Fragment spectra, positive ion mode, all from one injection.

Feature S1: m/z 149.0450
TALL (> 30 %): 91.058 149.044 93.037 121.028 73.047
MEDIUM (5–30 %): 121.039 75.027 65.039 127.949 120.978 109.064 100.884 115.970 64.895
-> No confident formula. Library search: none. Retention time: 201 s.

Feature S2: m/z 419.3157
TALL (> 30 %): 71.086 [C5H11+] 149.023 [C8H5O3+] 57.071 [C4H9+] 85.102 [C6H13+]
MEDIUM (5–30 %): 218.822 218.792 393.372 163.947
SHORT (≤ 5 %): 360.669 72.937
-> Ion C26H43O4+, likely [M+H]+ of C26H42O4; structure open. Likely class: Benzene and substituted derivatives. (p = 0.96). Retention time: 201 s.
Structure candidates for C26H42O4 [M+H]+, most likely first: Diisononyl phthalate, CC(C)CCCCCCOC(=O)c1ccccc1C(=O)OCCCCCCC(C)C, p=0.30; Bis(3,5,5-trimethylhexyl) phthalate, CC(CCOC(=O)c1ccccc1C(=O)OCCC(C)CC(C)(C)C)CC(C)(C)C, p=0.05; bis(2,4-dimethylheptyl) benzene-1,2-dicarboxylate, CCCC(C)CC(C)COC(=O)c1ccccc1C(=O)OCC(C)CC(C)CCC, p=0.03; other, p=0.62

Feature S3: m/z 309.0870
TALL (> 30 %): 263.082 [C16H11N2O2+ loss of CH2O2] 309.087 [C17H13N2O4+ precursor] 281.092 [C16H13N2O3+ loss of CO]
MEDIUM (5–30 %): 206.084
-> [M+H]+ of C17H12N2O4, probably Flazin, O=C(O)c1cc2c([nH]c3ccccc32)c(-c2ccc(CO)o2)n1. (p = 0.76). Retention time: 206 s.
Structure candidates for C17H12N2O4 [M+H]+, most likely first: Flazin, O=C(O)c1cc2c([nH]c3ccccc32)c(-c2ccc(CO)o2)n1, p=0.76; other, p=0.24

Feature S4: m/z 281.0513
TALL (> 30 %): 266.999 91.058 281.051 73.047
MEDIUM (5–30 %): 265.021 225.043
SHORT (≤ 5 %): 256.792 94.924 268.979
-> Likely siloxane background ion. (p = 0.95). Retention time: 211 s.

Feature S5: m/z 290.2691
TALL (> 30 %): 290.269 [C16H36NO3+ precursor] 228.232 [C14H30NO+ loss of C2H6O2]
MEDIUM (5–30 %): 88.076 [C4H10NO+] 102.092 [C5H12NO+ loss of C11H24O2] 70.066 [C4H8N+] 272.258 57.070 [C4H9+]
-> Tentatively 2-[decyl-[2-(2-hydroxyethoxy)ethyl]amino]ethanol, CCCCCCCCCCN(CCO)CCOCCO or a related isomer (C16H35NO3, [M+H]+). Likely class: Organonitrogen compounds. (p = 0.69). Retention time: 213 s.
Structure candidates for C16H35NO3 [M+H]+, most likely first: 2-[decyl-[2-(2-hydroxyethoxy)ethyl]amino]ethanol, CCCCCCCCCCN(CCO)CCOCCO, p=0.69; other, p=0.31

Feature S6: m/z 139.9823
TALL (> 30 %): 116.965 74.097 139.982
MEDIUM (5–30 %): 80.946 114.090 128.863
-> Likely inorganic or metal-containing ion. (p = 0.65). Retention time: 217 s.

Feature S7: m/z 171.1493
TALL (> 30 %): 89.071 [C3H9N2O+ loss of C6H10] 72.045 [C3H6NO+ loss of C6H13N] 171.149 [C9H19N2O+ precursor]
MEDIUM (5–30 %): 100.113 [C6H14N+ loss of C3H5NO] 83.086 [C6H11+ loss of C3H8N2O] 55.055 [C4H7+ loss of C5H12N2O]
SHORT (≤ 5 %): 148.977
-> Ion C9H19N2O+, likely [M+H]+ of C9H18N2O; structure open. (p = 0.89). Retention time: 218 s.
Structure candidates for C9H18N2O [M+H]+, most likely first: 3-Cyclohexyl-1,1-dimethylurea, CN(C)C(=O)NC1CCCCC1, p=0.28; other, p=0.72

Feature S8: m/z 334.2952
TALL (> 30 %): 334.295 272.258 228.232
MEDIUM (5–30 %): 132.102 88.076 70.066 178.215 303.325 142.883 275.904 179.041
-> Ion formula probably C18H40NO4+. A better scan would help confirm this. Retention time: 218 s.

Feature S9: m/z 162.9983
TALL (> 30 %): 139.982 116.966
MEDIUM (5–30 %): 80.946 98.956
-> Likely inorganic or metal-containing ion. (p = 0.80). Retention time: 219 s.

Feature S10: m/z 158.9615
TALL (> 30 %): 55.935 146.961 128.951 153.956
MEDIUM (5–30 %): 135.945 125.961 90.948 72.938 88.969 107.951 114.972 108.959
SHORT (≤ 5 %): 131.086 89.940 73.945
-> Likely inorganic or metal-containing ion. (p = 0.80). Retention time: 231 s.

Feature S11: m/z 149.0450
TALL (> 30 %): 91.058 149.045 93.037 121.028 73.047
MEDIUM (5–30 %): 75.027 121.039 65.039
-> No confident formula. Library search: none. Retention time: 237 s.

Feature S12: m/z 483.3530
TALL (> 30 %): 59.050 [C3H7O+]
MEDIUM (5–30 %): 117.091 [C6H13O2+] 57.034 [C3H5O+] 469.687
SHORT (≤ 5 %): 64.929
-> [M+H]+ of C24H50O9, probably PPG (8), CC(O)COC(C)COC(C)COC(C)COC(C)COC(C)COC(C)COC(C)CO. Likely class: Organooxygen compounds. (p = 0.77). Retention time: 243 s.
Structure candidates for C24H50O9 [M+H]+, most likely first: PPG (8), CC(O)COC(C)COC(C)COC(C)COC(C)COC(C)COC(C)COC(C)CO, p=0.77; CC(O)COC(C)COC(C)COC(C)COCC(C)OCC(C)OCC(C)OCC(C)O, p=0.09; CC(O)COCC(C)OC(C)(C)OC(C)COCC(C)OC(C)(C)OC(C)COCC(C)O, p=0.03; other, p=0.11

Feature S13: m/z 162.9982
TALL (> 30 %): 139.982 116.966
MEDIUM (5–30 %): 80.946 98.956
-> Likely inorganic or metal-containing ion. (p = 0.80). Retention time: 249 s.

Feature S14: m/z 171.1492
TALL (> 30 %): 89.072 [C3H9N2O+ loss of C6H10] 72.045 [C3H6NO+ loss of C6H13N] 171.149 [C9H19N2O+ precursor]
MEDIUM (5–30 %): 83.086 [C6H11+ loss of C3H8N2O] 100.113 [C6H14N+ loss of C3H5NO] 55.055 [C4H7+ loss of C5H12N2O]
-> Ion C9H19N2O+, likely [M+H]+ of C9H18N2O; structure open. (p = 0.89). Retention time: 254 s.
Structure candidates for C9H18N2O [M+H]+, most likely first: 3-Cyclohexyl-1,1-dimethylurea, CN(C)C(=O)NC1CCCCC1, p=0.28; other, p=0.72

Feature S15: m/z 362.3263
TALL (> 30 %): 362.326 [C20H44NO4+ precursor] 300.290 [C18H38NO2+ loss of C2H6O2] 256.263 [C16H34NO+ loss of C4H10O3]
MEDIUM (5–30 %): 70.066 [C4H8N+] 88.076 [C4H10NO+] 132.102 [C6H14NO2+] 146.118 [C7H16NO2+] 102.092 [C5H12NO+]
SHORT (≤ 5 %): 57.071 [C4H9+] 344.316 212.237 [C14H30N+ loss of C6H14O4] 71.086 [C5H11+]
-> Tentatively CCCCCCCCCCCCN(CCOCCO)CCOCCO or a related isomer (C20H43NO4, [M+H]+). Likely class: Organonitrogen compounds. (p = 0.56). Retention time: 254 s.
Structure candidates for C20H43NO4 [M+H]+, most likely first: CCCCCCCCCCCCN(CCOCCO)CCOCCO, p=0.56; other, p=0.44

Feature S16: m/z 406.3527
TALL (> 30 %): 406.353 [C22H48NO5+ precursor] 300.290 [C18H38NO2+ loss of C4H10O3] 344.316 [C20H42NO3+ loss of C2H6O2]
MEDIUM (5–30 %): 70.066 [C4H8N+] 132.102 [C6H14NO2+] 146.117 [C7H16NO2+] 212.237 [C14H30N+ loss of C8H18O5]
SHORT (≤ 5 %): 57.071 [C4H9+] 84.081 [C5H10N+]
-> Tentatively CCCCCCCCCCCCN(CCOCCO)CCOCCOCCO or a related isomer (C22H47NO5, [M+H]+). Likely class: Organonitrogen compounds. (p = 0.70). Retention time: 255 s.
Structure candidates for C22H47NO5 [M+H]+, most likely first: CCCCCCCCCCCCN(CCOCCO)CCOCCOCCO, p=0.70; CCCCCCCCCCCCN(CCO)CCOCCOCCOCCO, p=0.03; other, p=0.27

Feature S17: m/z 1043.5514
TALL (> 30 %): 184.206 [C12H26N+] 136.076 [C8H10NO+] 212.103 [C9H14N3O3+] 209.190 [C14H25O+] 87.056 [C3H7N2O+] 167.082 [C8H11N2O2+] 271.238 [C15H31N2O2+] 278.113 [C11H14N6O3+•] 1043.551 [C48H75N12O14+ precursor]
MEDIUM (5–30 %): 638.388 313.249 [C17H33N2O3+] 233.092 [C12H13N2O3+] 299.135 209.092 208.108 [C10H14N3O2+] 281.124 [C11H21O8+] 295.238 [C17H31N2O2+] 409.281
-> Tentatively Iturin A, CC(C)CCCCCCCCC1CC(=O)NC(CC(N)=O)C(=O)NC(Cc2ccc(O)cc2)C(=O)NC(CC(N)=O)C(=O)NC(CCC(N)=O)C(=O)N2CCCC2C(=O)NC(CC(N)=O)C(=O)NC(CO)C(=O)N1 or a related isomer (C48H74N12O14, [M+H]+). Likely class: Peptidomimetics. (p = 0.52). Retention time: 262 s.

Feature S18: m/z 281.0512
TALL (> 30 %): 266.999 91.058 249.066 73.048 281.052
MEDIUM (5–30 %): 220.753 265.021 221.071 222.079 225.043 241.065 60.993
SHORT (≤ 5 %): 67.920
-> Likely siloxane background ion. A better scan would help confirm this. (p = 0.93). Retention time: 268 s.

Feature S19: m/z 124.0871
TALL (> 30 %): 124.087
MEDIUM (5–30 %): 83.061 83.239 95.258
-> The ion is C6H10N3+. A better scan would help confirm this. Retention time: 270 s.

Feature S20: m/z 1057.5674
TALL (> 30 %): 198.222 [C13H28N+] 136.076 [C8H10NO+] 212.103 [C9H14N3O3+] 167.081 [C8H11N2O2+] 87.056 [C3H7N2O+] 1057.568 [C49H77N12O14+ precursor]
MEDIUM (5–30 %): 285.253 1040.543 [C49H74N11O14+ loss of NH3] 309.254 [C18H33N2O2+] 652.404 233.092 [C10H11N5O2+•] 327.264 299.135 [C11H23O9+] 278.114 [C13H16N3O4+] 281.124 [C11H21O8+] 209.092 [C10H13N2O3+] 946.539 635.377
-> Tentatively C-15 iturin A, CCC(C)CCCCCCCCC1CC(=O)NC(CC(N)=O)C(=O)NC(Cc2ccc(O)cc2)C(=O)NC(CC(N)=O)C(=O)NC(CCC(N)=O)C(=O)N2CCCC2C(=O)NC(CC(N)=O)C(=O)NC(CO)C(=O)N1 or a related isomer (C49H76N12O14, [M+H]+). (p = 0.52). Retention time: 271 s.
Structure candidates for C49H76N12O14 [M+H]+, most likely first: Iturin A-4, CC(C)CCCCCCCCCC1CC(O)=NC(CC(N)=O)C(O)=NC(Cc2ccc(O)cc2)C(O)=NC(CC(N)=O)C(O)=NC(CCC(N)=O)C(=O)N2CCCC2C(O)=NC(CC(N)=O)C(O)=NC(CO)C(O)=N1, p=0.16; C-15 iturin A, CCC(C)CCCCCCCCC1CC(=O)NC(CC(N)=O)C(=O)NC(Cc2ccc(O)cc2)C(=O)NC(CC(N)=O)C(=O)NC(CCC(N)=O)C(=O)N2CCCC2C(=O)NC(CC(N)=O)C(=O)NC(CO)C(=O)N1, p=0.06; other, p=0.78

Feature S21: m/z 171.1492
TALL (> 30 %): 89.071 [C3H9N2O+ loss of C6H10] 72.045 [C3H6NO+ loss of C6H13N] 171.149 [C9H19N2O+ precursor]
MEDIUM (5–30 %): 100.113 [C6H14N+ loss of C3H5NO] 83.086 [C6H11+ loss of C3H8N2O] 55.055 [C4H7+ loss of C5H12N2O]
-> Ion C9H19N2O+, likely [M+H]+ of C9H18N2O; structure open. (p = 0.89). Retention time: 275 s.
Structure candidates for C9H18N2O [M+H]+, most likely first: 3-Cyclohexyl-1,1-dimethylurea, CN(C)C(=O)NC1CCCCC1, p=0.28; other, p=0.72

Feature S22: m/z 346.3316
TALL (> 30 %): 346.332 [C20H44NO3+ precursor] 284.295 [C18H38NO+ loss of C2H6O2]
MEDIUM (5–30 %): 88.076 [C4H10NO+] 102.092 [C5H12NO+] 70.066 [C4H8N+] 57.071 [C4H9+] 328.321
SHORT (≤ 5 %): 220.102
-> Tentatively 2-[2-(2-hydroxyethoxy)ethyl-tetradecylamino]ethanol, CCCCCCCCCCCCCCN(CCO)CCOCCO or a related isomer (C20H43NO3, [M+H]+). (p = 0.53). Retention time: 280 s.
Structure candidates for C20H43NO3 [M+H]+, most likely first: 2-[2-(2-hydroxyethoxy)ethyl-tetradecylamino]ethanol, CCCCCCCCCCCCCCN(CCO)CCOCCO, p=0.53; other, p=0.47

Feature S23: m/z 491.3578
TALL (> 30 %): 81.070 [C6H9+] 95.086 [C7H11+] 359.294 57.071 [C4H9+] 147.117 [C11H15+] 67.055 [C5H7+] 133.102 [C10H13+] 121.101 [C9H13+] 218.123 93.070 [C7H9+] 135.117 [C10H15+] 119.086 [C9H11+] 131.086 [C10H11+] 109.101 [C8H13+] 199.149 [C15H19+] 69.070 [C5H9+] 91.055 [C7H7+]
MEDIUM (5–30 %): 107.086 [C8H11+]
-> Ion C26H51O8+, likely [M+H]+ of C26H50O8; structure open. This ion alone may not settle the call. (p = 0.83). Retention time: 283 s.

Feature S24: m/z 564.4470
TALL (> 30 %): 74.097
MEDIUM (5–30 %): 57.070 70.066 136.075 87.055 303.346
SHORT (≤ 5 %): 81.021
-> Small ions: 87.055 C3H7N2O+, 74.097 C4H12N+, 70.066 C4H8N+, 57.070 C4H9+. No confident formula. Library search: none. Retention time: 284 s.

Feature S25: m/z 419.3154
TALL (> 30 %): 71.086 [C5H11+] 149.023 [C8H5O3+] 85.102 [C6H13+] 57.071 [C4H9+]
MEDIUM (5–30 %): 220.099 303.341
SHORT (≤ 5 %): 342.080 122.053 189.860 349.802 105.053
-> Ion C26H43O4+, likely [M+H]+ of C26H42O4; structure open. Likely class: Benzene and substituted derivatives. (p = 0.96). Retention time: 285 s.
Structure candidates for C26H42O4 [M+H]+, most likely first: Diisononyl phthalate, CC(C)CCCCCCOC(=O)c1ccccc1C(=O)OCCCCCCC(C)C, p=0.30; Bis(3,5,5-trimethylhexyl) phthalate, CC(CCOC(=O)c1ccccc1C(=O)OCCC(C)CC(C)(C)C)CC(C)(C)C, p=0.05; bis(2,4-dimethylheptyl) benzene-1,2-dicarboxylate, CCCC(C)CC(C)COC(=O)c1ccccc1C(=O)OCC(C)CC(C)CCC, p=0.03; other, p=0.62

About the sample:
The study covers: Botrytis cinerea, Bacillus subtilis
MS platform: Q Exactive HF
Sample: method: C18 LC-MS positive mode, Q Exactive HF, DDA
Project: Botrytis-Bacillus - Interaction
Keywords: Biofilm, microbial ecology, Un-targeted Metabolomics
